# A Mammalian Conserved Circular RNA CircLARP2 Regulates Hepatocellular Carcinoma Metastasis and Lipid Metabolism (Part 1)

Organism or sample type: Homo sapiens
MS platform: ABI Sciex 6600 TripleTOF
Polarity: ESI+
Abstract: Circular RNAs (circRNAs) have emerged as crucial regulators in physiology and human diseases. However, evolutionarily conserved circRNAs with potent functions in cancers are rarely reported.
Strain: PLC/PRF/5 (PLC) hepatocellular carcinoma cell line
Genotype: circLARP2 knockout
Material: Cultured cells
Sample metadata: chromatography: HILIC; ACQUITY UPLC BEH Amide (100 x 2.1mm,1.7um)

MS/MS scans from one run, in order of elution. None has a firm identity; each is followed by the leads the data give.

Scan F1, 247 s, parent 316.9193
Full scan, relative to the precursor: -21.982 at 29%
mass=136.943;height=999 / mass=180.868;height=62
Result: Probably not a sample metabolite as such: salt cluster ion, C4H9O8PNaK2+. This scan alone may not settle the call. Estimated probability 0.93.

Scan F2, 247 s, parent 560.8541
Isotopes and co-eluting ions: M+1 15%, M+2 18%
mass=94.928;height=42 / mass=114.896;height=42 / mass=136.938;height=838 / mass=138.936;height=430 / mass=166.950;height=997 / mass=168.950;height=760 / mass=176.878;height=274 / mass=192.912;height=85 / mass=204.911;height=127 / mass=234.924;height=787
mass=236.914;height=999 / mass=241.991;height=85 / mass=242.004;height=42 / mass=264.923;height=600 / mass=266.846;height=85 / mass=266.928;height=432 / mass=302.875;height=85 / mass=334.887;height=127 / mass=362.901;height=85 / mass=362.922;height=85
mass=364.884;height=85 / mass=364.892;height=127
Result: Reads as inorganic or metal-containing ion. Estimated probability 0.80.

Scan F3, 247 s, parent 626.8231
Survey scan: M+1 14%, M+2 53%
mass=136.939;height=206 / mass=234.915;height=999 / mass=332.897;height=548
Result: Reads as inorganic or metal-containing ion. Estimated probability 0.80.

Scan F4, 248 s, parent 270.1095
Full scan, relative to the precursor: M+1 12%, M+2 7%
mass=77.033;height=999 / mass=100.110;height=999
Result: Composition C11H21KNO4+; not identified further. Another ion of the same compound would help confirm this. Much of the strong signal is not assigned to this ion.

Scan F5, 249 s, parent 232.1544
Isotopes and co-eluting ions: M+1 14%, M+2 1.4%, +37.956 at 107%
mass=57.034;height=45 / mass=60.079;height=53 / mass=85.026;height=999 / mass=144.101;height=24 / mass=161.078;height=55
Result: Composition C11H22NO4+; not identified further. This scan alone may not settle the call. Much of the strong signal is not assigned to this ion.

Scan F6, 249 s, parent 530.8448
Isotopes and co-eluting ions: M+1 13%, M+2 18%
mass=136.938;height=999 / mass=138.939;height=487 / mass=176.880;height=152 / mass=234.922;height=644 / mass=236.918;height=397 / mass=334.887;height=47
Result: Reads as inorganic or metal-containing ion. Estimated probability 0.80.

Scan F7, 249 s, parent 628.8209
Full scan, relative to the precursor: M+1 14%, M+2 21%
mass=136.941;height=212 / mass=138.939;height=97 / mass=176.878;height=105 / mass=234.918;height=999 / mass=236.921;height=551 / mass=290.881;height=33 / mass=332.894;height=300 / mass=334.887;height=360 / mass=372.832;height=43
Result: Reads as inorganic or metal-containing ion. Estimated probability 0.80.

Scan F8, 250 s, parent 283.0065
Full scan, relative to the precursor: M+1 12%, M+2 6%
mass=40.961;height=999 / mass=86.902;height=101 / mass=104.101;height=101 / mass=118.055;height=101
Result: Reads as inorganic or metal-containing ion. Estimated probability 0.65.
